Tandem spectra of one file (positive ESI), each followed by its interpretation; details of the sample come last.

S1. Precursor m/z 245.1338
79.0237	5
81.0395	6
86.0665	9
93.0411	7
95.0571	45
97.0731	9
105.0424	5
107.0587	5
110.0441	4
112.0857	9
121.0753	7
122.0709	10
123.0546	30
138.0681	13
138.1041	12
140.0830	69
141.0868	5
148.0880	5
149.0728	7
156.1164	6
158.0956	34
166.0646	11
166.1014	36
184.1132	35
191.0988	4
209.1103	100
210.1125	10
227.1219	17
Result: Precursor loses H2O to 227.1219. Retention time: 2.7 min.

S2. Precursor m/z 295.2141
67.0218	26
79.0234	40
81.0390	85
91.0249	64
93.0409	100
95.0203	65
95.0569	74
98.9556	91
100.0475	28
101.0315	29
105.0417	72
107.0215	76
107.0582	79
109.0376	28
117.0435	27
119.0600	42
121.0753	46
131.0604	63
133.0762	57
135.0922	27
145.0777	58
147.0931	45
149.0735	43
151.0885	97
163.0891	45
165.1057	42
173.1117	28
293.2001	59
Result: By mass alone: 133.0762 C8H9N2+, 131.0604 C8H7N2+, 121.0753 C7H9N2+, 119.0600 C7H7N2+. Retention time: 4.0 min.

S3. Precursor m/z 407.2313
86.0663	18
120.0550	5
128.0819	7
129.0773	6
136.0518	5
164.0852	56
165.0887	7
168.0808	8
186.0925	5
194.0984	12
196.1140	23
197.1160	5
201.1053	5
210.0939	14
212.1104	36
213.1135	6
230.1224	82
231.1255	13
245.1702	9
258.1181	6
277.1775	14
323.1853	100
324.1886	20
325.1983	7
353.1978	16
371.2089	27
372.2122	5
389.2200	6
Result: Precursor loses 2 H2O to 371.2089, 3 H2O to 353.1978. By mass alone: 120.0550 C6H6N3+. Retention time: 2.2 min.

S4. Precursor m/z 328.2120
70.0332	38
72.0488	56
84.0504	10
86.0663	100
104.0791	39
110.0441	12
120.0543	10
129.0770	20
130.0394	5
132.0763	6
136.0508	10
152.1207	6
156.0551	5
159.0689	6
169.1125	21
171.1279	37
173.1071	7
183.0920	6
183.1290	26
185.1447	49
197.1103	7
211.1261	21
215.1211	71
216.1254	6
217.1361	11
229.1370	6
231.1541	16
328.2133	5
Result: By mass alone: 173.1071 C11H13N2+, 156.0551 C9H6N3+, 130.0394 C7H4N3+. Retention time: 2.5 min.

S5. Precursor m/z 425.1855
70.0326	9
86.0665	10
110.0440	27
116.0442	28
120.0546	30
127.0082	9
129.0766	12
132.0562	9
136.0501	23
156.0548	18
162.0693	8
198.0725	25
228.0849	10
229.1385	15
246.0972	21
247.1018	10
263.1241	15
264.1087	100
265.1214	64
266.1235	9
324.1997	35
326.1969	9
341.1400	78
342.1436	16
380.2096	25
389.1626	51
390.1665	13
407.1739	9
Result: Precursor loses 2 H2O to 389.1626. By mass alone: 156.0548 C9H6N3+. Retention time: 2.5 min.

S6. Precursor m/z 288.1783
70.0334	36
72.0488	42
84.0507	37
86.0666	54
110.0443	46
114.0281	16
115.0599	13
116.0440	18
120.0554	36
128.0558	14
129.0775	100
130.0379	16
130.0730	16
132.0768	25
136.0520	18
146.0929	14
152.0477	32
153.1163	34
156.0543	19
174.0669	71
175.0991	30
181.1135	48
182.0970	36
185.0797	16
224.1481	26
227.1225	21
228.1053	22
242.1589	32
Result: By mass alone: 120.0554 C6H6N3+. Retention time: 2.4 min.

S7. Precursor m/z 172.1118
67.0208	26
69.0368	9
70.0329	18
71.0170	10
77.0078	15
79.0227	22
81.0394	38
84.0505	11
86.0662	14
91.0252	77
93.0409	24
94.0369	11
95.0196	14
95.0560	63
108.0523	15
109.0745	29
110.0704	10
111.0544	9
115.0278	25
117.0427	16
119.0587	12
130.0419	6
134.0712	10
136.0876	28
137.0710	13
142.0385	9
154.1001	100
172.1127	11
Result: Precursor loses H2O to 154.1001. Retention time: 2.7 min.

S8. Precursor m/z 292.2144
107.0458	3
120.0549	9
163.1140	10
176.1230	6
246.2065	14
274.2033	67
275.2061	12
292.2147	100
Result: Precursor loses H2O to 274.2033. Ranked ion formulas (unconfirmed): C15H26N5O+ (score 0.58, explains 36%). If right, neutral C15H25N5O, [M+H]+. Under C15H26N5O+: main product ions: 274.2033 C15H24N5+, 120.0549 C6H6N3+. Retention time: 3.5 min.

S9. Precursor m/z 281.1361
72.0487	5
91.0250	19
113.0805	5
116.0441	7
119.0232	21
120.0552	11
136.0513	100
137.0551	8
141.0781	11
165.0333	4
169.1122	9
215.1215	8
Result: Ion formula probably C11H17N6O3+. Retention time: 0.6 min.
Peak formulas, by exact mass: 120.0552 = C6H6N3+ | 136.0513 = C6H6N3O+

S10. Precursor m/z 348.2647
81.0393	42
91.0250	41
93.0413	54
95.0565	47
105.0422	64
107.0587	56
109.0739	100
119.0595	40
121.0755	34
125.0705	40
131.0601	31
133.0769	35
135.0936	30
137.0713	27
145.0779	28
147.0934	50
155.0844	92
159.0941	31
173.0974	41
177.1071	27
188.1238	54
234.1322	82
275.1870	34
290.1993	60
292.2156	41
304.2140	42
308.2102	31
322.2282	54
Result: By mass alone: 137.0713 C7H9N2O+, 131.0601 C8H7N2+, 121.0755 C7H9N2+, 119.0595 C7H7N2+. Retention time: 3.9 min.

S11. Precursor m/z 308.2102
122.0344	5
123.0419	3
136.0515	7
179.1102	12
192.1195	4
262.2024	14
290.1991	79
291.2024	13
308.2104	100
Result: Precursor loses H2O to 290.1991. Ranked ion formulas (unconfirmed): C13H31N3O3P+ (score 0.13, explains 48%). Retention time: 3.5 min.

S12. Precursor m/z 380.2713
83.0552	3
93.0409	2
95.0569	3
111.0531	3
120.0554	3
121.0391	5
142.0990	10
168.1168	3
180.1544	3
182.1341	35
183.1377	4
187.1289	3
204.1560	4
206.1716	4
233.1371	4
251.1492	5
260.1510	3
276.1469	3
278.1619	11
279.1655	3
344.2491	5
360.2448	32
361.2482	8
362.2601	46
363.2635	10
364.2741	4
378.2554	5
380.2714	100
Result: Precursor loses H2O to 362.2601, 2 H2O to 344.2491. By mass alone: 120.0554 C6H6N3+. Retention time: 3.6 min.

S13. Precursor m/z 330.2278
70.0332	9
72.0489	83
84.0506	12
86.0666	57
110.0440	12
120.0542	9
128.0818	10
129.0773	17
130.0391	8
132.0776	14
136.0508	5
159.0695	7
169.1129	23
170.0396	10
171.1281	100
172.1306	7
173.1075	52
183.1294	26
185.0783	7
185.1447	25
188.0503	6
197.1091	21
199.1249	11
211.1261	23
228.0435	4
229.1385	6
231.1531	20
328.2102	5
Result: Ion formula probably C17H32NO5+. This scan alone may not settle the call. Much of the strong signal is not assigned to this ion. Retention time: 2.6 min.

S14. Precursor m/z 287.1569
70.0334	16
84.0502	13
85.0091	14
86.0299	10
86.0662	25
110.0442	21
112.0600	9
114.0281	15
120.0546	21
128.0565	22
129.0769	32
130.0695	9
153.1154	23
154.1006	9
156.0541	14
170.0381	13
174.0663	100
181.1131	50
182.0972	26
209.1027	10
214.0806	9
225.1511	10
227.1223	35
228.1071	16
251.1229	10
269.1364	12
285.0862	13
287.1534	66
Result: No confident match or formula. Retention time: 2.5 min.

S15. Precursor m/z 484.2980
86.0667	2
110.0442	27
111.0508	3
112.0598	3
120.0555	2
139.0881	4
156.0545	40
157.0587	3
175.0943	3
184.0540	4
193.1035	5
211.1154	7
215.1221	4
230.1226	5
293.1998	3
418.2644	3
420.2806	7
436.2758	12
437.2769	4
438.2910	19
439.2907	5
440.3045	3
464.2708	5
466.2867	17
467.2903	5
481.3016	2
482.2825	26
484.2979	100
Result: Precursor loses H2O to 466.2867, CH2O2 to 438.2910, CH2O2 + H2O to 420.2806. By mass alone: 120.0555 C6H6N3+. Retention time: 3.3 min.

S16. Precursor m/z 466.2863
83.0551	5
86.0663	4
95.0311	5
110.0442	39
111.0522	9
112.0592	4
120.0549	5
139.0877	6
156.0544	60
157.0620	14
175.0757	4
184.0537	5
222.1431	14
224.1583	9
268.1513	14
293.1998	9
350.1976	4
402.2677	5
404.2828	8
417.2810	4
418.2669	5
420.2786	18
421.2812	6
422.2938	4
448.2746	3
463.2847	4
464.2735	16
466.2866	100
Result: Precursor loses CH2O2 to 420.2786. By mass alone: 120.0549 C6H6N3+. Retention time: 3.2 min.

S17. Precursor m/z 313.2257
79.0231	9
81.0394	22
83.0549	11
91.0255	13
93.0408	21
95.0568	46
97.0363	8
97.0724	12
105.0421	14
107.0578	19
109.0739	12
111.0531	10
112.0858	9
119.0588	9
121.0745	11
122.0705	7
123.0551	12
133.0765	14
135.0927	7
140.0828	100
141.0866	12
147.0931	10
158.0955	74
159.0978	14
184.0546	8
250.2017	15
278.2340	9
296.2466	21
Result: By mass alone: 133.0765 C8H9N2+. Retention time: 4.0 min.

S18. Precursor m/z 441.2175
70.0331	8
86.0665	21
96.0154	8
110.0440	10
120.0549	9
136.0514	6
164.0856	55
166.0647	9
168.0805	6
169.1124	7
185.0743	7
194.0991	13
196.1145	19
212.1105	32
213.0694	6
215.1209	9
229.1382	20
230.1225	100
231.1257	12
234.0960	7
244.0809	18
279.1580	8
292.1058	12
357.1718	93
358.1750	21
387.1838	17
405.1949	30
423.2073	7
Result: Precursor loses 2 H2O to 405.1949, 3 H2O to 387.1838. By mass alone: 120.0549 C6H6N3+. Retention time: 2.6 min.

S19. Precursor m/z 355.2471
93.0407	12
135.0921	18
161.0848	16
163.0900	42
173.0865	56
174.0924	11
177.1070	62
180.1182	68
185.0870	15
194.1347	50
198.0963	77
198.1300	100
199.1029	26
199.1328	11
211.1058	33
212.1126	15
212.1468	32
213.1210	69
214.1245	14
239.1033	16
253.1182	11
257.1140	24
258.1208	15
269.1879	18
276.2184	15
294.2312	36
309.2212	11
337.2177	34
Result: By mass alone: 135.0921 C8H11N2+. Retention time: 3.7 min.

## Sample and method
Study organism: Several mushrooms species
Mass spectrometer: impact HD
Extract: methanol
Setting: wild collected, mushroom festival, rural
Material: mushroom fruiting body tissue
Data set: Mount Pisgah Mushrooms 2019 Samples
